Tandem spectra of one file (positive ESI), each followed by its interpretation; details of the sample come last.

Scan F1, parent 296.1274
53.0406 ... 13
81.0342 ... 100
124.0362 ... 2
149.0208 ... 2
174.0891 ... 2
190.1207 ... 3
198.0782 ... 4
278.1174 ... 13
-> Neutral losses: H2O to 278.1174. Small ions: 81.0342 C5H5O+. Formula candidates: C10H22N3O5S+ (score 0.26, explains 80%). It comes off at 13.8 min.

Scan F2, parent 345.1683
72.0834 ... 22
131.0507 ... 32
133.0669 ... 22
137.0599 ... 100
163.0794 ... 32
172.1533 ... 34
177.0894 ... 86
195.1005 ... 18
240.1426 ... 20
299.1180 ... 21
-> Composition C20H25O5+; not identified further. It comes off at 13.9 min.

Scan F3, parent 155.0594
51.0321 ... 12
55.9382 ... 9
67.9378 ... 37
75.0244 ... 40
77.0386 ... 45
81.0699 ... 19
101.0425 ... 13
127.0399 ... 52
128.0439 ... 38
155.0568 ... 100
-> Small ions: 127.0399 C6H7O3+, 81.0699 C6H9+, 77.0386 C6H5+. It comes off at 13.9 min.

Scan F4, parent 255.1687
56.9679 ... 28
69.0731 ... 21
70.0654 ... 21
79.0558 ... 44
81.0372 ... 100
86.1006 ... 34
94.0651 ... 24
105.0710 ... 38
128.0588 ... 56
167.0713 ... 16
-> Small ions: 94.0651 C6H8N+, 70.0654 C4H8N+. Often a marker: 70.0654 (proline immonium); isomers are possible. It comes off at 13.9 min.

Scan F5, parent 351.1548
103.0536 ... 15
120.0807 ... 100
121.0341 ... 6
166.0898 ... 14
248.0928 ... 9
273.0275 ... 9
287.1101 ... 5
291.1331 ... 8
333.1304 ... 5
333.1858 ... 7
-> Small ions: 120.0807 C8H10N+, 103.0536 C8H7+. Often a marker: 120.0807 (phenylalanine immonium); isomers are possible. It comes off at 13.9 min.

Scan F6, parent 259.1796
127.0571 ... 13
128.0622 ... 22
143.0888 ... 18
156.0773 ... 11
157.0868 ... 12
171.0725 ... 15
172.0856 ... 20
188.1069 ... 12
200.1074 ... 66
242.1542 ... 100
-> Neutral losses: NH3 to 242.1542, C3H9N to 200.1074. Formula candidates: C16H23N2O+ (score 0.97, explains 46%). The first would be C16H22N2O as [M+H]+. Under C16H23N2O+: assigned ions: 242.1542 C16H20NO+, 200.1074 C13H14NO+, 188.1069 C12H14NO+. It comes off at 13.9 min.

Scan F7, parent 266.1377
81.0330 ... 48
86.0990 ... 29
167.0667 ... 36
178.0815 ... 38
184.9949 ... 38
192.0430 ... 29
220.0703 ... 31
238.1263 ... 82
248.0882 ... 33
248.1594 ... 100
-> Tentative composition C14H20NO4+. The call may need more than this one scan. It comes off at 13.9 min.

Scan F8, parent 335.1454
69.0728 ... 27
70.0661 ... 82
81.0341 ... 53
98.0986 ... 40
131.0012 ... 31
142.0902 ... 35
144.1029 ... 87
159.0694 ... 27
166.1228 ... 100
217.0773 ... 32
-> Small ions: 144.1029 C7H14NO2+, 81.0341 C5H5O+, 70.0661 C4H8N+. Often a marker: 70.0661 (proline immonium); isomers are possible. It comes off at 13.9 min.

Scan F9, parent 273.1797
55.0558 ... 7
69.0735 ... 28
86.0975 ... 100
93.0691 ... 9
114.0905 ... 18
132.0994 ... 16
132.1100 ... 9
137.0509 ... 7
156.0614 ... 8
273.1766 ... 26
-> Small ions: 86.0975 C5H12N+. Often a marker: 86.0975 (leucine or isoleucine immonium); isomers are possible. Formula candidates: C13H25N2O4+ (score 0.22, explains 39%). It comes off at 13.9 min.

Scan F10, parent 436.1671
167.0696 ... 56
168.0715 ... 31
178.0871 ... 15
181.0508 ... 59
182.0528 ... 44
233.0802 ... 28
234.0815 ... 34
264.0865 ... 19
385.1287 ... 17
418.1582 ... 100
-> Composition C22H27O9+; not identified further. The selected precursor is its M+1 isotope peak. It comes off at 13.9 min.

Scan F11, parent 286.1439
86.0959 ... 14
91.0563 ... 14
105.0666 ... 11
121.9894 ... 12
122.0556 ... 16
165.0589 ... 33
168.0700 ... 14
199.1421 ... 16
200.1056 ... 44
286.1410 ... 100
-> Small ions: 86.0959 C5H12N+. Often a marker: 86.0959 (leucine or isoleucine immonium); isomers are possible. It comes off at 13.9 min.

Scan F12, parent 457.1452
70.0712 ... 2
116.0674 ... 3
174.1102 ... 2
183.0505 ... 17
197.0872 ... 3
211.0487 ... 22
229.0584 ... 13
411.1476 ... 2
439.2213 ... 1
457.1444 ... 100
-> Composition C22H26NaO9+; not identified further. Another ion of the same compound would help confirm this. It comes off at 13.9 min.

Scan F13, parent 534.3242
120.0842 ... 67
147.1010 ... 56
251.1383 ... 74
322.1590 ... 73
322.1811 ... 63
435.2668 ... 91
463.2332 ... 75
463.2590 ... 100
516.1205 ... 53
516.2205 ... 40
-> Composition C25H45N5NaO6+; not identified further. Another ion of the same compound would help confirm this. It comes off at 13.9 min.

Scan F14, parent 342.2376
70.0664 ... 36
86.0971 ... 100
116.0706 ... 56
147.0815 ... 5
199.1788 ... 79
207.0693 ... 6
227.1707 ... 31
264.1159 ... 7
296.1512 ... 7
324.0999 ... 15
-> Small ions: 116.0706 C5H10NO2+, 86.0971 C5H12N+. Often a marker: 86.0971 (leucine or isoleucine immonium); isomers are possible. It comes off at 13.9 min.

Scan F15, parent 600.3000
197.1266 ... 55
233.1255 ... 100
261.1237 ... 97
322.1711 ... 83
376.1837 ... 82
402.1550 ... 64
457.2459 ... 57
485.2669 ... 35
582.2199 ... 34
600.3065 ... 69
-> Ion C30H42N5O8+, likely [M+H]+ of C30H41N5O8; structure open. A better scan would help confirm this. It comes off at 13.9 min.
Assigned peaks: 197.1266 C8H15N5O+•; 233.1255 C8H17N4O4+; 261.1237 C14H17N2O3+; 322.1711 C11H24N5O6+; 376.1837 C14H26N5O7+; 402.1550 C21H24NO7+; 485.2669 C27H37N2O6+; 600.3065 C30H42N5O8+ (precursor)

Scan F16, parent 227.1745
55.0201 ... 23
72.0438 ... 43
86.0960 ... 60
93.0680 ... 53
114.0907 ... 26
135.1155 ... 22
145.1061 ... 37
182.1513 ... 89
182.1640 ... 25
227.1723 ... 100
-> Small ions: 86.0960 C5H12N+, 72.0438 C3H6NO+. Often a marker: 86.0960 (leucine or isoleucine immonium); isomers are possible. It comes off at 14.0 min.

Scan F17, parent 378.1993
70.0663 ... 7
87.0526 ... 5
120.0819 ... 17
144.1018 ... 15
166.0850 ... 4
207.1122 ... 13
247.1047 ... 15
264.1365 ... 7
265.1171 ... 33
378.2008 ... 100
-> Tentative composition C19H28N3O5+. The call may need more than this one scan. It comes off at 14.0 min.
Ranked candidates for C19H27N3O5 [M+H]+: 0.46 Tyr-Pro-Val, CC(C)C(NC(=O)C1CCCN1C(=O)C(N)Cc1ccc(O)cc1)C(=O)O; 0.54 something else
Assigned peaks: 70.0663 C4H8N+; 120.0819 C8H10N+; 144.1018 C7H14NO2+; 207.1122 C11H15N2O2+; 264.1365 C15H20O4+•; 265.1171 C13H17N2O4+; 378.2008 C19H28N3O5+ (precursor)

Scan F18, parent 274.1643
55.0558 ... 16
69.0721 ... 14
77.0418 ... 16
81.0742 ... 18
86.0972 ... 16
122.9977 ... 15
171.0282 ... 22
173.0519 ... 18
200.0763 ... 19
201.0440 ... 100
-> Small ions: 86.0972 C5H12N+. Often a marker: 86.0972 (leucine or isoleucine immonium); isomers are possible. It comes off at 14.0 min.

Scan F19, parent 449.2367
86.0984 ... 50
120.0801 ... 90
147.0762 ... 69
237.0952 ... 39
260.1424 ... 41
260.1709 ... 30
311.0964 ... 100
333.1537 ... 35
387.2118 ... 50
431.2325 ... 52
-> Small ions: 147.0762 C5H11N2O3+. It comes off at 14.0 min.

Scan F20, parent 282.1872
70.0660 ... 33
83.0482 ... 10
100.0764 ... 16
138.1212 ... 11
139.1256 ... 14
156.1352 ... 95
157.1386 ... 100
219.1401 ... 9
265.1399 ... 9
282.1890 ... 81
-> Small ions: 100.0764 C5H10NO+, 70.0660 C4H8N+. Often a marker: 70.0660 (proline immonium); isomers are possible. It comes off at 14.0 min.

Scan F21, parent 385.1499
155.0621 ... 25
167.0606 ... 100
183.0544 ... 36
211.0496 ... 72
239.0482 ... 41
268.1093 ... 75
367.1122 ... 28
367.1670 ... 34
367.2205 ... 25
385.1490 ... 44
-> No annotation. It comes off at 14.0 min.

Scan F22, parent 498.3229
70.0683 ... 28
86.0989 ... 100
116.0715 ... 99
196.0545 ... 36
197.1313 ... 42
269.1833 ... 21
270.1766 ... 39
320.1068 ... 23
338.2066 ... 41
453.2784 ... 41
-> Small ions: 116.0715 C5H10NO2+. It comes off at 14.0 min.

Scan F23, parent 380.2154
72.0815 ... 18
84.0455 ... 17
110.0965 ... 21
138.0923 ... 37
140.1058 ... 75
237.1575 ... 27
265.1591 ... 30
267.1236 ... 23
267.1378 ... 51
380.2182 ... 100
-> Small ions: 138.0923 C8H12NO+, 110.0965 C7H12N+, 84.0455 C4H6NO+, 72.0815 C4H10N+. Often a marker: 84.0455 (glutamate or glutamine fragment); isomers are possible. It comes off at 14.0 min.

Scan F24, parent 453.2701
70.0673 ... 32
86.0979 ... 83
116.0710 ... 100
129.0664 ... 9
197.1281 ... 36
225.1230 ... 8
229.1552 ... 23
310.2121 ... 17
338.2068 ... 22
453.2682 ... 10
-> Ion C22H37N4O6+, likely [M+H]+ of C22H36N4O6; structure open. It comes off at 14.0 min.
Assigned peaks: 116.0710 C5H10NO2+; 129.0664 C5H9N2O2+; 197.1281 C10H17N2O2+; 225.1230 C11H17N2O3+; 229.1552 C11H21N2O3+; 310.2121 C16H28N3O3+; 338.2068 C17H28N3O4+; 453.2682 C22H37N4O6+ (precursor)

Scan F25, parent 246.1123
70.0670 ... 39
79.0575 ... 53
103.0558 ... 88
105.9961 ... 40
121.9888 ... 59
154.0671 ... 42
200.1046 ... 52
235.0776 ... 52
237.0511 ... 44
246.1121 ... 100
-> Tentative composition C14H16NO3+. Much of the strong signal is not assigned to this ion. It comes off at 14.1 min.

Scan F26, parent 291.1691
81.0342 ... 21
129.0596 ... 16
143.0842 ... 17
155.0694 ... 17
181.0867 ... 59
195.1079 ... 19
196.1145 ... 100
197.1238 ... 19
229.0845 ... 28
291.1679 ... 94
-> Small ions: 81.0342 C5H5O+. It comes off at 14.1 min.

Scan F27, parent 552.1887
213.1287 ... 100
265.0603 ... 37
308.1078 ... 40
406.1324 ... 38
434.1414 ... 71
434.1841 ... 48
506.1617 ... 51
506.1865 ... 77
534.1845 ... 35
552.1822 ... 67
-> Neutral losses: CH2O2 to 506.1865, C6H10O4 to 406.1324. Formula candidates: C26H34NO10S+ (score 0.23, explains 91%). It comes off at 14.1 min.

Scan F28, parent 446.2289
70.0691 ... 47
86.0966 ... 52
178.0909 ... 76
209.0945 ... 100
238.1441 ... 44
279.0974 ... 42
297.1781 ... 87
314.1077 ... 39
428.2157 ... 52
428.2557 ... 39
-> Small ions: 86.0966 C5H12N+. Often a marker: 86.0966 (leucine or isoleucine immonium); isomers are possible. Formula candidates: C19H38NNaO7P+ (score 0.45, explains 77%). It comes off at 14.1 min.

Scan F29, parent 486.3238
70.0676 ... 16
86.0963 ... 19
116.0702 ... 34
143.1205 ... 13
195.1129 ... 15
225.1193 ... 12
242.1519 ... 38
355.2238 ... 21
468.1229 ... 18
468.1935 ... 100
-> Small ions: 116.0702 C5H10NO2+, 86.0963 C5H12N+. Often a marker: 86.0963 (leucine or isoleucine immonium); isomers are possible. It comes off at 14.1 min.

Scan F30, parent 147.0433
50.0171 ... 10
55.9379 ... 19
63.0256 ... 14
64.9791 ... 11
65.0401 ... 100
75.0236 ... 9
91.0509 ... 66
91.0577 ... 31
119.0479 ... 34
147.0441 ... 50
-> Composition C9H7O2+; not identified further. Another ion of the same compound would help confirm this. It comes off at 14.1 min.

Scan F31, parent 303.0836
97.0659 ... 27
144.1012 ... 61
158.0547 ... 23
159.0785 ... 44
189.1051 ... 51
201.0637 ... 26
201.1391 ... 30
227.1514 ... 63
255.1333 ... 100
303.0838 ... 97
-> Tentative composition C14H16NaO6+. Another ion of the same compound would help confirm this. Much of the strong signal is not assigned to this ion. It comes off at 14.1 min.

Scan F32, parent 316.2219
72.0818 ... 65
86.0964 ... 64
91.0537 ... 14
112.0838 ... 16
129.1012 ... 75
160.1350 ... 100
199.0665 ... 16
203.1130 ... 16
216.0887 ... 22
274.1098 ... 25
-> Ion C15H30N3O4+, likely [M+H]+ of C15H29N3O4; structure open. A better scan would help confirm this. It comes off at 14.1 min.
Assigned peaks: 72.0818 C4H10N+; 86.0964 C5H12N+; 91.0537 C7H7+; 129.1012 C6H13N2O+

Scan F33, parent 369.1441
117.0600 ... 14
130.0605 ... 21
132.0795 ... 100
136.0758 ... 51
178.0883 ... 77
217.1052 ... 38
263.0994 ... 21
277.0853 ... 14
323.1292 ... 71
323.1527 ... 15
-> Composition C20H21N2O5+; not identified further. A better scan would help confirm this. It comes off at 14.1 min.

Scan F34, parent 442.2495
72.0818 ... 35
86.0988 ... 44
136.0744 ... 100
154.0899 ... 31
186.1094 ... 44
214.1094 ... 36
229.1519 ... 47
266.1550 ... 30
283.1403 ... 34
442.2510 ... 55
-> Small ions: 72.0818 C4H10N+. It comes off at 14.1 min.

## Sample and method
Source given for the study: vinegar
Acquired on: Agilent 5977B,  TripleTOF5600
Sample: material: commercial vinegar
Study: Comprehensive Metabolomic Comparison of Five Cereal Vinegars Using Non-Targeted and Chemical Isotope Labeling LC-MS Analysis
Tags: GC-MS, LC-MS
MassIVE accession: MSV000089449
